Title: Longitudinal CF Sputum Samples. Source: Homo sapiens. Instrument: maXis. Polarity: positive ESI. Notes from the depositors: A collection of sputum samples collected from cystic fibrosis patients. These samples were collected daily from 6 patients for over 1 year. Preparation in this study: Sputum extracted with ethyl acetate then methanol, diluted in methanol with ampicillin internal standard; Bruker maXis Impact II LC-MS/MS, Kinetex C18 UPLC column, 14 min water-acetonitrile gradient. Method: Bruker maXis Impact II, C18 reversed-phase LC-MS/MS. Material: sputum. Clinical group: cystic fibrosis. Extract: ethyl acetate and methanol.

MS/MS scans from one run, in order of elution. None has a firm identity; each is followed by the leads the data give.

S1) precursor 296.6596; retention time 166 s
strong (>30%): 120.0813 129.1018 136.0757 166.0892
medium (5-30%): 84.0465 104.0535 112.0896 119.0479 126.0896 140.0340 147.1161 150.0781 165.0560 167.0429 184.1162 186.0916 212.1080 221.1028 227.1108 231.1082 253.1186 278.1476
No formula scored well. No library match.

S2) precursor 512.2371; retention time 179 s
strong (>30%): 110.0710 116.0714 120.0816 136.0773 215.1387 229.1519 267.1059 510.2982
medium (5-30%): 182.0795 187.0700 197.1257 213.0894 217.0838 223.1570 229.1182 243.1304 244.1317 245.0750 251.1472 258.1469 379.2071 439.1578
By mass alone: 110.0710 C5H8N3+. Possible markers: 110.0710 (histidine immonium). No formula scored well. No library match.

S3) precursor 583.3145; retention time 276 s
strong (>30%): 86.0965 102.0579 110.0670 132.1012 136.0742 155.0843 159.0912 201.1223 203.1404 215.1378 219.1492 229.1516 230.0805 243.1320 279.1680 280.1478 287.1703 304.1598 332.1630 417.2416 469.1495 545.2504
By mass alone: 159.0912 C10H11N2+, 86.0965 C5H12N+. Possible markers: 159.0912 (tryptophan immonium), 86.0965 (leucine or isoleucine immonium). No formula scored well. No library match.

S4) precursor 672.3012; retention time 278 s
strong (>30%): 120.0803 [C8H10N+] 213.0862 [C9H13N2O4+] 235.1063 [C10H13N5O2+•] 313.1558 [C21H19N3+•] 360.1559 525.2298
medium (5-30%): 86.0958 [C5H12N+] 102.0525 129.1016 [C6H13N2O+] 136.0755 [C8H10NO+] 159.0950 173.1277 [C8H17N2O2+] 217.1326 [C13H17N2O+] 245.1321 [C19H17+] 263.1014 [C13H15N2O4+] 300.1708 [C17H22N3O2+] 342.1975 [C11H28N5O7+] 361.1573 479.2293 480.2253 [C27H32N2O6+•] 507.2210 672.3010 [C36H42N5O8+ precursor]
Best ion formula, uncertain: C36H42N5O8+. Estimated probability 0.53.

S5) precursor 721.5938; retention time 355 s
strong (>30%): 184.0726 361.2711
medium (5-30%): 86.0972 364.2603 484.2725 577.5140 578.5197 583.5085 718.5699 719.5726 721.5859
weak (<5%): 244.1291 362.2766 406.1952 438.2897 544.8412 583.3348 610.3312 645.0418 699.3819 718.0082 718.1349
Best ion formula, uncertain: C40H83NO7P+. The selected precursor is its M+1 isotope peak. Estimated probability 0.51.

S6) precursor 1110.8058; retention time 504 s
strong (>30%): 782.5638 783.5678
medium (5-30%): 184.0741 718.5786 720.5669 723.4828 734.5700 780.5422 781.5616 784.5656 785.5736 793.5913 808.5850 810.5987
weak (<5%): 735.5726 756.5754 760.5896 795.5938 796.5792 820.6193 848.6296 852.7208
Best ion formula, uncertain: C66H113NO10P+.

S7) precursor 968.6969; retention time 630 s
strong (>30%): 264.2684 [C18H34N+] 628.6000 629.6055 630.6175 [C42H80NO2+]
medium (5-30%): 123.1149 162.1100 194.2178 262.2508 [C16H33NNa+] 265.2708 282.2774 349.3449 [C24H45O+] 610.5963 612.5984 626.6022 631.6168 726.5438 792.6627 952.7161 954.7269 955.7170 966.6734 968.6943 [C52H99NNaO13+ precursor]
A weak lead: Hex2Cer 40:1;O2, C52H99NO13, [M+Na]+. Estimated probability 0.64.

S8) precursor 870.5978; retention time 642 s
strong (>30%): 184.0738 [C5H15NO4P+] 870.6023 [C51H85NO8P+ precursor]
medium (5-30%): 251.1187 561.5381 674.6462 689.5914 691.6356 [C48H83O2+] 808.3815 811.5663 812.5832 813.5648 [C48H80NO7P+•] 814.5566 867.6281 868.6657
weak (<5%): 150.1360 153.0524 164.9930 193.0887 253.2411 419.3756 812.5446 815.5785
Best ion formula, uncertain: C51H85NO8P+. Estimated probability 0.68.

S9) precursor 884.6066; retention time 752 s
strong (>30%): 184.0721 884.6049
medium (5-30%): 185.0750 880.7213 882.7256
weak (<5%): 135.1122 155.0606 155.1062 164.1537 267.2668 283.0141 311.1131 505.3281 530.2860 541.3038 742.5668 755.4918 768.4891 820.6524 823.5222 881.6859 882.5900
By mass alone: 155.0606 C10H7N2+, 135.1122 C5H15N2O2+. No formula scored well. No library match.

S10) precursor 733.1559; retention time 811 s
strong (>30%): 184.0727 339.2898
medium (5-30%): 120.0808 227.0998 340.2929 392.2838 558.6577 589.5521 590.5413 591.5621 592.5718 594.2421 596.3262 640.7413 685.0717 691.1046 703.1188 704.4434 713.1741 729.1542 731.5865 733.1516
By mass alone: 120.0808 C8H10N+. No formula scored well. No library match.
